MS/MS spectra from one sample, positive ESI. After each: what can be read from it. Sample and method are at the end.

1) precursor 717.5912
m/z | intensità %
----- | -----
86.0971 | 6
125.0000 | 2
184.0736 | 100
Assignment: Tentatively the lipid SM 35:1;O2 (C40H82N2O6P, [M]+). Retention 622 s.
Annotated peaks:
184.0736: C5H15NO4P+
86.0971: C5H12N+

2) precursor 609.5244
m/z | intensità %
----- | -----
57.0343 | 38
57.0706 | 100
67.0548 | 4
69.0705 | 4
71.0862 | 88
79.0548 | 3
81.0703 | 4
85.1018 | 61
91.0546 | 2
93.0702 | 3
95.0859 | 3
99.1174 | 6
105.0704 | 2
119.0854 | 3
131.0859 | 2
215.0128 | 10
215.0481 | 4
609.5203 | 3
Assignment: Ranked ion formulas (unconfirmed): C41H69O3+ (score 0.88, explains 97%). If right, neutral C41H68O3, [M+H]+. Assuming C41H69O3+: main product ions: 99.1174 C7H15+, 85.1018 C6H13+, 81.0703 C6H9+, 71.0862 C5H11+, 67.0548 C5H7+, 57.0706 C4H9+, 57.0343 C3H5O+. Retention 623 s.

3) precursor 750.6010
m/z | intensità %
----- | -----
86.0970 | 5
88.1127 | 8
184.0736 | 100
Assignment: Ranked ion formulas (unconfirmed): C41H85NO8P+ (score 0.87, explains 91%). If right, neutral C41H84NO8P, [M+H]+. Assuming C41H85NO8P+: fragments: 184.0736 C5H15NO4P+, 88.1127 C5H14N+, 86.0970 C5H12N+. Retention 636 s.

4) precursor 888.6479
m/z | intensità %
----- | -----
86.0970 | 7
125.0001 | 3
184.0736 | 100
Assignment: [M+H]+ of PC 44:7, C52H90NO8P. Retention 666 s.
Annotated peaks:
184.0736: C5H15NO4P+
86.0970: C5H12N+

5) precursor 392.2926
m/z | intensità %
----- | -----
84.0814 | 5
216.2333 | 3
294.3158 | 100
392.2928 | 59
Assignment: Ion formula probably C20H43NO4P+. Possibly formed in the source. Retention 719 s.
Annotated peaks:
392.2928: C20H43NO4P+ (precursor)
294.3158: C20H40N+ (loss of H3PO4)
84.0814: C5H10N+

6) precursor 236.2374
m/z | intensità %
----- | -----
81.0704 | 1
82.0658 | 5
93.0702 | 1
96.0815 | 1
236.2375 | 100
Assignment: Ion C16H30N+, likely [M+H]+ of C16H29N; structure open. Retention 732 s.
Possible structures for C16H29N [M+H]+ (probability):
1-dodecylpyrrole, CCCCCCCCCCCCn1cccc1 0.12
hexadec-3-enenitrile, CCCCCCCCCCCCC=CCC#N 0.05
other 0.83
Annotated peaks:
236.2375: C16H30N+ (precursor)
96.0815: C6H10N+ (loss of C10H20)
93.0702: C7H9+ (loss of C9H21N)
82.0658: C5H8N+ (loss of C11H22)
81.0704: C6H9+ (loss of C10H21N)

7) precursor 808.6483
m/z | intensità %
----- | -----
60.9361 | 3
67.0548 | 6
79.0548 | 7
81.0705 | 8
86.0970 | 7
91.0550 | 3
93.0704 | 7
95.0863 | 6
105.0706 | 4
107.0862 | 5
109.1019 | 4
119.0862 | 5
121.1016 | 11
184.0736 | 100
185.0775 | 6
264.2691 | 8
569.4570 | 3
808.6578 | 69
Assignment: Low-mass fragments fit 121.1016 C9H13+, 95.0863 C7H11+, 93.0704 C7H9+, 86.0970 C5H12N+, 81.0705 C6H9+, 79.0548 C6H7+, 67.0548 C5H7+. Retention 737 s.

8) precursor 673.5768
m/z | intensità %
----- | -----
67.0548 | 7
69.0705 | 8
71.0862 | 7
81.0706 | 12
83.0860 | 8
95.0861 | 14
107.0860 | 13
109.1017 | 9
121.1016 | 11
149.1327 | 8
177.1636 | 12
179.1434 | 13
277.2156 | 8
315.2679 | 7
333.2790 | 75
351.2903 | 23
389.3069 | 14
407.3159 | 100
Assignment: Ion formula probably C43H77O5+. This ion alone may not settle the call. Retention 740 s.
Annotated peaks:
407.3159: C25H43O4+
389.3069: C25H41O3+
351.2903: C22H39O3+
333.2790: C22H37O2+
179.1434: C12H19O+
177.1636: C13H21+
149.1327: C11H17+
121.1016: C9H13+
109.1017: C8H13+
107.0860: C8H11+
95.0861: C7H11+
83.0860: C6H11+
81.0706: C6H9+
71.0862: C5H11+
69.0705: C5H9+
67.0548: C5H7+

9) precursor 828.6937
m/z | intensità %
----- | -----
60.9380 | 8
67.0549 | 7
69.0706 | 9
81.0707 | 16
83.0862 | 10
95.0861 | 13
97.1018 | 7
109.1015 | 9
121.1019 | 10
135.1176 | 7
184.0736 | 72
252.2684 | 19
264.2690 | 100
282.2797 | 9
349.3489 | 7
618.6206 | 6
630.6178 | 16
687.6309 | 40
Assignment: Low-mass fragments fit 135.1176 C10H15+, 121.1019 C9H13+, 109.1015 C8H13+, 97.1018 C7H13+, 95.0861 C7H11+, 83.0862 C6H11+, 81.0707 C6H9+, 69.0706 C5H9+, 67.0549 C5H7+. Retention 766 s.

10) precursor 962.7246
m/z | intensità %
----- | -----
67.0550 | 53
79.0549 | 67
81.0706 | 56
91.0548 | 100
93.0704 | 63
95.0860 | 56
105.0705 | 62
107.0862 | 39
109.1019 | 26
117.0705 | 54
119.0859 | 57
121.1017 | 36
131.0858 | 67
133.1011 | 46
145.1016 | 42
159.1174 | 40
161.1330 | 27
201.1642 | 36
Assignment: Ion formula probably C63H96NO6+. Retention 766 s.
Annotated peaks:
201.1642: C15H21+
161.1330: C12H17+
159.1174: C12H15+
145.1016: C11H13+
133.1011: C10H13+
131.0858: C10H11+
121.1017: C9H13+
119.0859: C9H11+
117.0705: C9H9+
109.1019: C8H13+
107.0862: C8H11+
105.0705: C8H9+
95.0860: C7H11+
93.0704: C7H9+
91.0548: C7H7+
81.0706: C6H9+
79.0549: C6H7+
67.0550: C5H7+

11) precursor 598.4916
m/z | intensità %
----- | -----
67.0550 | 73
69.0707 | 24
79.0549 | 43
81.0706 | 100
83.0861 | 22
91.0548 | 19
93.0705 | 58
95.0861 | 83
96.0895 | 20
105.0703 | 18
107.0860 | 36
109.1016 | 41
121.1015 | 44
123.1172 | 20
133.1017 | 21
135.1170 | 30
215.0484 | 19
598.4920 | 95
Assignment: Ion formula probably C39H65O4+. Retention 776 s.

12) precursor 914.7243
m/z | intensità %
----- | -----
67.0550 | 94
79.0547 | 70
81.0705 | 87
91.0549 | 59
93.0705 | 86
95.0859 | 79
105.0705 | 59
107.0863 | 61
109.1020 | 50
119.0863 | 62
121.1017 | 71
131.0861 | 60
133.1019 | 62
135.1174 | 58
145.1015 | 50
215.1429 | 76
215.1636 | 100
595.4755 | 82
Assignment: The ion is C59H96NO6+. Class: Glycerolipids. Retention 785 s.
Annotated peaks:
595.4755: C39H63O4+
145.1015: C11H13+
135.1174: C10H15+
133.1019: C10H13+
131.0861: C10H11+
121.1017: C9H13+
119.0863: C9H11+
109.1020: C8H13+
107.0863: C8H11+
105.0705: C8H9+
95.0859: C7H11+
93.0705: C7H9+
91.0549: C7H7+
81.0705: C6H9+
79.0547: C6H7+
67.0550: C5H7+

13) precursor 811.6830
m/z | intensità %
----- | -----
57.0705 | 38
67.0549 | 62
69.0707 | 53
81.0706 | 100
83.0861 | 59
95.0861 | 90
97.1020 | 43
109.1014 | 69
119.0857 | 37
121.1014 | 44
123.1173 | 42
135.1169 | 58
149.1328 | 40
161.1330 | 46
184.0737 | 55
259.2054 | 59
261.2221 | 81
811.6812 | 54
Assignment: Low-mass fragments fit 161.1330 C12H17+, 149.1328 C11H17+, 135.1169 C10H15+, 123.1173 C9H15+, 121.1014 C9H13+, 119.0857 C9H11+, 109.1014 C8H13+, 97.1020 C7H13+, 95.0861 C7H11+, 83.0861 C6H11+, 81.0706 C6H9+, 69.0707 C5H9+, 67.0549 C5H7+, 57.0705 C4H9+. Retention 818 s.

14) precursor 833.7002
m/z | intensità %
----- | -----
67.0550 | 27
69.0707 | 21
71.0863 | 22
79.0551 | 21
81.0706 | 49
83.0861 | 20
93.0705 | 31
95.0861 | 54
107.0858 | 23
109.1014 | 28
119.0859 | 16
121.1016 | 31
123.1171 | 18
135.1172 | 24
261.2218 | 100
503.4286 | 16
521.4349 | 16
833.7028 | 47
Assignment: Ion formula probably C55H93O5+. This ion alone may not settle the call. Retention 835 s.
Annotated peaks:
833.7028: C55H93O5+ (precursor)
503.4286: C36H55O+
261.2218: C18H29O+
135.1172: C10H15+
123.1171: C9H15+
121.1016: C9H13+
119.0859: C9H11+
109.1014: C8H13+
107.0858: C8H11+
95.0861: C7H11+
93.0705: C7H9+
83.0861: C6H11+
81.0706: C6H9+
79.0551: C6H7+
71.0863: C5H11+
69.0707: C5H9+
67.0550: C5H7+

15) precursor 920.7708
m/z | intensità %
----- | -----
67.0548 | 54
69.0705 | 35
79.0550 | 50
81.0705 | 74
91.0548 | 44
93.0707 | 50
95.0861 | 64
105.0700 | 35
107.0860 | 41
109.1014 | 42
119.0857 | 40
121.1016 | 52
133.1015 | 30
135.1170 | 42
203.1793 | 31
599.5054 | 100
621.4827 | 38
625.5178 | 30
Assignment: Ion formula probably C59H102NO6+. Retention 846 s.
Annotated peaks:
599.5054: C39H67O4+
203.1793: C15H23+
135.1170: C10H15+
133.1015: C10H13+
121.1016: C9H13+
119.0857: C9H11+
109.1014: C8H13+
107.0860: C8H11+
105.0700: C8H9+
95.0861: C7H11+
93.0707: C7H9+
91.0548: C7H7+
81.0705: C6H9+
79.0550: C6H7+
69.0705: C5H9+
67.0548: C5H7+

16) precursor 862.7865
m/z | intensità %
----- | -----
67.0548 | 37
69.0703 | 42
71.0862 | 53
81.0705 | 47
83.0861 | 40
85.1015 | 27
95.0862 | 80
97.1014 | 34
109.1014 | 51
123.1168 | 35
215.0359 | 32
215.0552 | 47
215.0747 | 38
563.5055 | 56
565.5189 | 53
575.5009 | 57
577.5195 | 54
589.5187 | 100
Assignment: The ion is C54H104NO6+. Class: Glycerolipids. Retention 909 s.
Annotated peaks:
577.5195: C37H69O4+
563.5055: C36H67O4+
215.0552: C9H11O6+
123.1168: C9H15+
109.1014: C8H13+
97.1014: C7H13+
95.0862: C7H11+
85.1015: C6H13+
83.0861: C6H11+
81.0705: C6H9+
71.0862: C5H11+
69.0703: C5H9+
67.0548: C5H7+

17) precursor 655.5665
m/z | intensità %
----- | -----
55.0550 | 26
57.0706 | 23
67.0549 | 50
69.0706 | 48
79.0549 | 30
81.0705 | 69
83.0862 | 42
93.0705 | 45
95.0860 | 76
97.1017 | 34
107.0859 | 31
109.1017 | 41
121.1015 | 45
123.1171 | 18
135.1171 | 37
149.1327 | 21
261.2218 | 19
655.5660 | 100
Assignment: Ion formula probably C43H75O4+. Retention 919 s.
Annotated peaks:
655.5660: C43H75O4+ (precursor)
261.2218: C18H29O+
149.1327: C11H17+
135.1171: C10H15+
123.1171: C9H15+
121.1015: C9H13+
109.1017: C8H13+
107.0859: C8H11+
97.1017: C7H13+
95.0860: C7H11+
93.0705: C7H9+
83.0862: C6H11+
81.0705: C6H9+
79.0549: C6H7+
69.0706: C5H9+
67.0549: C5H7+
57.0706: C4H9+
55.0550: C4H7+

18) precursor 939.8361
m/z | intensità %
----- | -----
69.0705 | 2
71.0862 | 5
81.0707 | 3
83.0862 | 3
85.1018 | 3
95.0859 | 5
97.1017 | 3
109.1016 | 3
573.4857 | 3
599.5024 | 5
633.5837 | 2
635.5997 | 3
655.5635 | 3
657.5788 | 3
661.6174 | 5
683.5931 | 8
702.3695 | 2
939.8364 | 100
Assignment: The ion is C59H112NaO6+. Class: Glycerolipids. Retention 990 s.
Annotated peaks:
939.8364: C59H112NaO6+ (precursor)
661.6174: C43H81O4+
655.5635: C41H76NaO4+
599.5024: C37H68NaO4+
573.4857: C35H66NaO4+
109.1016: C8H13+
97.1017: C7H13+
95.0859: C7H11+
85.1018: C6H13+
83.0862: C6H11+
81.0707: C6H9+
71.0862: C5H11+
69.0705: C5H9+

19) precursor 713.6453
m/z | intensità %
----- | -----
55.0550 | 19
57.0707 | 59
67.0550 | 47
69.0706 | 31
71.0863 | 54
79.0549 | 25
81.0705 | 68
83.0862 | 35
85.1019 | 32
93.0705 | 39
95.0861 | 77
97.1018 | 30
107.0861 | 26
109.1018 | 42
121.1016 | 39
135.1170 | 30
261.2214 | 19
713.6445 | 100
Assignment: Ion formula probably C47H85O4+. Retention 1001 s.
Annotated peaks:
713.6445: C47H85O4+ (precursor)
261.2214: C18H29O+
135.1170: C10H15+
121.1016: C9H13+
109.1018: C8H13+
107.0861: C8H11+
97.1018: C7H13+
95.0861: C7H11+
93.0705: C7H9+
85.1019: C6H13+
83.0862: C6H11+
81.0705: C6H9+
79.0549: C6H7+
71.0863: C5H11+
69.0706: C5H9+
67.0550: C5H7+
57.0707: C4H9+
55.0550: C4H7+

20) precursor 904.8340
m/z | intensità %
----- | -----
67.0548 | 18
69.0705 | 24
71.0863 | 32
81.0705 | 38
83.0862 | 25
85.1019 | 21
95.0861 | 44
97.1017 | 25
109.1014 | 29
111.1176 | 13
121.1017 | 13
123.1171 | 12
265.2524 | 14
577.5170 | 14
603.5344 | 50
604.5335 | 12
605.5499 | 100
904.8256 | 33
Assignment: The ion is C57H110NO6+. Class: Glycerolipids. Retention 1003 s.
Annotated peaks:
604.5335: C38H70NO4+
123.1171: C9H15+
121.1017: C9H13+
111.1176: C8H15+
109.1014: C8H13+
97.1017: C7H13+
95.0861: C7H11+
85.1019: C6H13+
83.0862: C6H11+
81.0705: C6H9+
71.0863: C5H11+
69.0705: C5H9+
67.0548: C5H7+

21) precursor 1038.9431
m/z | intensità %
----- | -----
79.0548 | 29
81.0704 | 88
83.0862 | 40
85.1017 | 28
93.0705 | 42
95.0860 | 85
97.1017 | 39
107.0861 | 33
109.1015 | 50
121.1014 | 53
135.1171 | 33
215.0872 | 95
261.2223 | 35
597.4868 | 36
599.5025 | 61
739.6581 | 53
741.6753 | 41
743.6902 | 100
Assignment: The ion is C67H124NO6+. Class: Glycerolipids. Retention 1006 s.
Annotated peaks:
261.2223: C18H29O+
215.0872: C17H11+
135.1171: C10H15+
121.1014: C9H13+
109.1015: C8H13+
107.0861: C8H11+
97.1017: C7H13+
95.0860: C7H11+
93.0705: C7H9+
85.1017: C6H13+
83.0862: C6H11+
81.0704: C6H9+
79.0548: C6H7+

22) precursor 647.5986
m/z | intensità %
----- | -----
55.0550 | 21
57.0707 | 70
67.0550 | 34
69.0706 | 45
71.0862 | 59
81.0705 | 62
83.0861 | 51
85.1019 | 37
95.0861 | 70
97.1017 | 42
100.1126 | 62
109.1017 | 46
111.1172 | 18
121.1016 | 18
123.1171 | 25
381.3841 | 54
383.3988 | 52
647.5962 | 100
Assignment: Ion formula probably C42H79O4+. Retention 1006 s.
Annotated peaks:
647.5962: C42H79O4+ (precursor)
123.1171: C9H15+
121.1016: C9H13+
111.1172: C8H15+
109.1017: C8H13+
97.1017: C7H13+
95.0861: C7H11+
85.1019: C6H13+
83.0861: C6H11+
81.0705: C6H9+
71.0862: C5H11+
69.0706: C5H9+
67.0550: C5H7+
57.0707: C4H9+
55.0550: C4H7+

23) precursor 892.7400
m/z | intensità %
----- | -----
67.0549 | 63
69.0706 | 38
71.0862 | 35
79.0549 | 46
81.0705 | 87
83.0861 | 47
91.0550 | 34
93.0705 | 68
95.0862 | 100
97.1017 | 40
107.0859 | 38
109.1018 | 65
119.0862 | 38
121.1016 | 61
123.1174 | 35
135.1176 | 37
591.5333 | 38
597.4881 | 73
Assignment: The ion is C57H98NO6+. Class: Glycerolipids. A better scan would help confirm this. Retention 1014 s.
Annotated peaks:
597.4881: C39H65O4+
135.1176: C10H15+
123.1174: C9H15+
121.1016: C9H13+
119.0862: C9H11+
109.1018: C8H13+
107.0859: C8H11+
97.1017: C7H13+
95.0862: C7H11+
93.0705: C7H9+
91.0550: C7H7+
83.0861: C6H11+
81.0705: C6H9+
79.0549: C6H7+
71.0862: C5H11+
69.0706: C5H9+
67.0549: C5H7+

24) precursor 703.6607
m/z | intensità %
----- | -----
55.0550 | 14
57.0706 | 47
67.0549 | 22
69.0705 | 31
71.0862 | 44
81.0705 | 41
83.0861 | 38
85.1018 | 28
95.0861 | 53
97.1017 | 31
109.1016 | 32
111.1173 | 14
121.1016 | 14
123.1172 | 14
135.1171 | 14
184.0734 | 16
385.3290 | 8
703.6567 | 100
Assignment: Ranked ion formulas (unconfirmed): C46H87O4+ (score 0.89, explains 91%). If right, neutral C46H86O4, [M+H]+. Assuming C46H87O4+: main product ions: 135.1171 C10H15+, 123.1172 C9H15+, 121.1016 C9H13+, 111.1173 C8H15+, 109.1016 C8H13+, 97.1017 C7H13+, 95.0861 C7H11+, 85.1018 C6H13+, 83.0861 C6H11+, 81.0705 C6H9+, 71.0862 C5H11+, 69.0705 C5H9+, 67.0549 C5H7+, 57.0706 C4H9+, 55.0550 C4H7+. Retention 1040 s.

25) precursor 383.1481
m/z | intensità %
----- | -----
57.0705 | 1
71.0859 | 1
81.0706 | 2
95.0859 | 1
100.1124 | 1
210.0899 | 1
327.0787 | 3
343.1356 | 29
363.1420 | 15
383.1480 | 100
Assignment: Losses from the precursor: HF to 363.1420. Low-mass fragments fit 81.0706 C6H9+. Retention 1043 s.

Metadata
Sample origin: Danio rerio
Mass spectrometer: Thermo Q Exactive HF-X Orbitrap
Genotype: tango2 mutant
Time: 4 weeks
Method: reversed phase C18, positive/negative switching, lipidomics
Material: muscle
Sample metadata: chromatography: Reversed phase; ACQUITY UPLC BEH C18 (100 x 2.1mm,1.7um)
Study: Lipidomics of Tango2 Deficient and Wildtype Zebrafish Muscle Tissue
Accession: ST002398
